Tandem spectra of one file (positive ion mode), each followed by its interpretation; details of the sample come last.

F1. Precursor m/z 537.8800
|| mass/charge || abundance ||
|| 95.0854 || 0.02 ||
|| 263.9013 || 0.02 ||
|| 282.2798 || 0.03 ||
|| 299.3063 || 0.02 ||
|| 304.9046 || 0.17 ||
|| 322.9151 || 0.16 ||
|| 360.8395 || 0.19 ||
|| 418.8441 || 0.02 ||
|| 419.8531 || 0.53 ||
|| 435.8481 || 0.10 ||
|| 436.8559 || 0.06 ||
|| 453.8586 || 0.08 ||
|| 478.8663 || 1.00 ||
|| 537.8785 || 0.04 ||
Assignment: Reads as inorganic or metal-containing ion. Estimated probability 0.80. RT 30.0 min.

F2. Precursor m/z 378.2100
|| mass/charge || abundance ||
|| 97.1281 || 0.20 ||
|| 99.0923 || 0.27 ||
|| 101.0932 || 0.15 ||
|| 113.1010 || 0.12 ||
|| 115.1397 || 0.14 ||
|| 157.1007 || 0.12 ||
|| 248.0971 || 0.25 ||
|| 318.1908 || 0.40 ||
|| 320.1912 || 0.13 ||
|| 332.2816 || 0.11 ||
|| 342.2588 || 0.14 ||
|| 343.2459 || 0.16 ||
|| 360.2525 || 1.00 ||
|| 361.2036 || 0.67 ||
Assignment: Low-mass fragments fit 157.1007 C12H13+, 99.0923 C5H11N2+. RT 30.9 min.

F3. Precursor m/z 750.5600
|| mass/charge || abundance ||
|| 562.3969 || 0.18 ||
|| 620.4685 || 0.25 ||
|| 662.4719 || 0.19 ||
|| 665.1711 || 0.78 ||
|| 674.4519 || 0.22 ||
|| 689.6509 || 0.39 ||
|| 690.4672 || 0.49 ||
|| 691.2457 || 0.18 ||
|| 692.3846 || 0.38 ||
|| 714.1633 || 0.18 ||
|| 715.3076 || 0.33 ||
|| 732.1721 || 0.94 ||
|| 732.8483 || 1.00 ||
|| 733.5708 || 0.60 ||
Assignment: No confident match or formula. RT 31.5 min.

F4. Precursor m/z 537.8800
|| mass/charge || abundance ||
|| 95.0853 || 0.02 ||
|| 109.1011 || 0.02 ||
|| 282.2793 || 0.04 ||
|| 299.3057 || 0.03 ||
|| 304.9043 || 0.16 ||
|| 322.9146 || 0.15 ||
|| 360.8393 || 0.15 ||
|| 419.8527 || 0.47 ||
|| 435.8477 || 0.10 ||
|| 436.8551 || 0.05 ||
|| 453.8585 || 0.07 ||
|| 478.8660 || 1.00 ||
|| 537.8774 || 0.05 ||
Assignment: Reads as inorganic or metal-containing ion. Estimated probability 0.80. RT 31.5 min.

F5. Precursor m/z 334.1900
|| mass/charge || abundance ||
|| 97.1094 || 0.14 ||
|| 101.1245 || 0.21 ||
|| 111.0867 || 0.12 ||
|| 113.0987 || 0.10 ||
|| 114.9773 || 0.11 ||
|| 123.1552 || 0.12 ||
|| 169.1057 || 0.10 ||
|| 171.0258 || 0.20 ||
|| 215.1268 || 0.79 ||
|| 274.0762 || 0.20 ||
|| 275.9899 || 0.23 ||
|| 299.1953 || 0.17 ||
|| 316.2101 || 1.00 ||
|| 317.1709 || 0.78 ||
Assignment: Unassigned. RT 31.8 min.

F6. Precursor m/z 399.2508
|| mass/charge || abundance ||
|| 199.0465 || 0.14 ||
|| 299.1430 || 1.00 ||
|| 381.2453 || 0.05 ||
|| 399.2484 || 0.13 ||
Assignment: Composition C18H40O7P+; not identified further. This scan alone may not settle the call. Much of the strong signal is not assigned to this ion. RT 32.5 min.

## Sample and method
Instrument: LTQ Velos ETD
Preparation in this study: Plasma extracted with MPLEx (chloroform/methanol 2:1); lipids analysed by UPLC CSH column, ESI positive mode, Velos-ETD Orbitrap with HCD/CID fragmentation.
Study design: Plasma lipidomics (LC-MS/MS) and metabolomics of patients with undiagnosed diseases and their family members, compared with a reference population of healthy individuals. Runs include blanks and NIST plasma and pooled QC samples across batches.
Run type: pooled QC
Method: LC-MS/MS lipidomics, positive mode
Dataset: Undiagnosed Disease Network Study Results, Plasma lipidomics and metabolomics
